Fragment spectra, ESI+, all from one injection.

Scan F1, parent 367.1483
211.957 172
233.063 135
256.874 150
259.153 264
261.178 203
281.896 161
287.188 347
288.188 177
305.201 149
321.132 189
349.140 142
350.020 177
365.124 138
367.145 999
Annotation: Losses from the precursor: H2O to 349.140, SO3 to 287.188. Elutes at 350 s.

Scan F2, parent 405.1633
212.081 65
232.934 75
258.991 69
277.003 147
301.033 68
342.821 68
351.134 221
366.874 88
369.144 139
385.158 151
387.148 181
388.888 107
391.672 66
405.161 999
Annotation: Losses from the precursor: HF to 385.158, 2 H2O to 369.144, 3 H2O to 351.134. Elutes at 351 s.

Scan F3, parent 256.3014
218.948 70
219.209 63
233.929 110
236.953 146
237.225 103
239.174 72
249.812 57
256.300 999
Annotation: Ion formula probably C17H38N+. Possibly formed in the source. Elutes at 349 s.

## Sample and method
Organism: Homo sapiens
Instrument: maXis
Method: C18 reverse phase, ESI positive, maXis
Clinical group: healthy
Extract: ethanol-water 1:1
Material: facial skin swab
Data set: Shiseido skin samples
Tags: skin, beauty products
